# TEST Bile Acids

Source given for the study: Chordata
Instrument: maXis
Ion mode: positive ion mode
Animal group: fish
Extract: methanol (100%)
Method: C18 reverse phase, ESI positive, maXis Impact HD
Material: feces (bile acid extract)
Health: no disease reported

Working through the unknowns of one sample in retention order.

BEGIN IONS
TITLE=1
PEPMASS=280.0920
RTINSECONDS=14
104.107 210 C5H14NO+
118.088 43
137.044 54
149.025 131
189.109 44
204.107 55
213.106 46
218.122 54
221.018 999 C5H11NaO6P+ (C3H9N lost)
222.026 110
222.965 49
243.040 52
278.127 50
280.095 88 C8H20NNaO6P+ precursor
END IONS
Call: [M+Na]+ of C8H20NO6P; best candidate, uncertain: Glycero-3-phosphocholine, C[N+](C)(C)CCOP(=O)([O-])OCC(O)CO.
Candidates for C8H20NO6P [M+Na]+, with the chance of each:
  Glycero-3-phosphocholine, C[N+](C)(C)CCOP(=O)([O-])OCC(O)CO (0.64)
  beta-glycerylphosphocholine, C[N+](C)(C)CCOP(=O)([O-])OC(CO)CO (0.11)
  other (0.25)

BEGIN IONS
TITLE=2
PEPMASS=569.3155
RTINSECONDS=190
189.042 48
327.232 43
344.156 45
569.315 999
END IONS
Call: Tentative composition C24H50NaO13+. This ion alone may not settle the call.

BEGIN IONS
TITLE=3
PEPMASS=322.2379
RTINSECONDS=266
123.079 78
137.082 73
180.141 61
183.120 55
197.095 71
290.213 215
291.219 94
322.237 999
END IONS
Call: Tentative composition C19H32NO3+.

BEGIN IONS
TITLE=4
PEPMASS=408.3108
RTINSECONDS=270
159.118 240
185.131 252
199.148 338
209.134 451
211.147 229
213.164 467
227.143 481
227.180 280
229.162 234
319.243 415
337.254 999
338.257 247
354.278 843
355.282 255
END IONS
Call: Losses from the precursor: 3 H2O to 354.278. Candidate ion formulas, none certain: C24H42NO4+ (38% of fragment height). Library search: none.

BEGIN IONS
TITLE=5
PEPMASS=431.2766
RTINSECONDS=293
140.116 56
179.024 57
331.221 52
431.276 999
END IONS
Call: Tentative composition C24H40NaO5+. This scan alone may not settle the call.

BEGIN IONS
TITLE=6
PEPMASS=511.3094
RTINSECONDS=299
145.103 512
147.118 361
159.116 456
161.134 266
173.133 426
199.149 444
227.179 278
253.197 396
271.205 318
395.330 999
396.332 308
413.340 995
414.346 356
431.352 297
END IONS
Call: Losses from the precursor: SO3 to 431.352. Low-mass fragments fit 173.133 C13H17+. No confident formula. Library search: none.

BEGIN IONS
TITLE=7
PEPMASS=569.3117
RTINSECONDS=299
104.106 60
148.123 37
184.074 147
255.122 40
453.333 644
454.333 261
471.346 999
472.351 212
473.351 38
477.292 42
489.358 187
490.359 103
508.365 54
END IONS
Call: Likely formula C28H50O8S ([M+Na]+, ion C28H50NaO8S+).

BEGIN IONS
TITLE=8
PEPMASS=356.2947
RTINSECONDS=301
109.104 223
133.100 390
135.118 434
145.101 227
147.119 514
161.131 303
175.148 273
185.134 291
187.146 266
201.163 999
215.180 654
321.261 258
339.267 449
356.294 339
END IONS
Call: Tentative composition C24H38NO+.

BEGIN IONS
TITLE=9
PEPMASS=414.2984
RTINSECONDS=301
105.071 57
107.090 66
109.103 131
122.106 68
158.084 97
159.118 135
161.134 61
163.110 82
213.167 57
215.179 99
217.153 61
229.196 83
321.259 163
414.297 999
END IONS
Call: Tentative composition C24H41NNaO3+.

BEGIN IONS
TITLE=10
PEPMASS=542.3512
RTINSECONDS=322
109.102 65
135.117 93 C10H15+
147.117 75 C11H15+
149.132 82 C11H17+
161.131 113
163.148 54 C12H19+
203.176 54
215.178 93
367.339 160 C24H47S+
368.347 54
444.382 999 C29H50NO2+ (H2O4S lost)
445.383 215
462.399 112
542.346 121 C29H52NO6S+ precursor
END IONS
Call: Tentative composition C29H52NO6S+.

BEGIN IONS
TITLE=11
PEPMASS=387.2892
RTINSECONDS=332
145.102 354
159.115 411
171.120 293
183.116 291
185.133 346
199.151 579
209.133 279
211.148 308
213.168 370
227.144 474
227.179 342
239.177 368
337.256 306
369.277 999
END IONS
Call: Ion formula C25H39O3+; adduct and structure open. This scan alone may not settle the call.

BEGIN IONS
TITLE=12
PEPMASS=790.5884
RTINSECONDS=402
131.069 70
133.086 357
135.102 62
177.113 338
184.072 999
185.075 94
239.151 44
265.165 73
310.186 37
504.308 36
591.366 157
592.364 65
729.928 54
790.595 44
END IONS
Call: Low-mass fragments fit 135.102 C6H15O3+, 133.086 C6H13O3+. Commonly read as 133.086 (polyethylene glycol unit), though other structures fit. No confident formula. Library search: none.

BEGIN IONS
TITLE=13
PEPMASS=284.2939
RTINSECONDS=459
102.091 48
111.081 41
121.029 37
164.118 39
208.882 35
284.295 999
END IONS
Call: Tentative composition C18H38NO+.

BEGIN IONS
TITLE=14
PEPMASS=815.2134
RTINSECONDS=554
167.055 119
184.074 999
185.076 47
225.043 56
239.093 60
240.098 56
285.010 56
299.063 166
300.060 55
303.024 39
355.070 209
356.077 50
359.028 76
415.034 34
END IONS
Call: Reads as siloxane background ion. This scan alone may not settle the call.

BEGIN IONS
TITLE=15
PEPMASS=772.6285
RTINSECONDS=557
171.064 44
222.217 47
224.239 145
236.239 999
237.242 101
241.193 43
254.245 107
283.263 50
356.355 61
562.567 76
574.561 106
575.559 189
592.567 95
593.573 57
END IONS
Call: Ion formula C44H86NO9+; adduct and structure open.
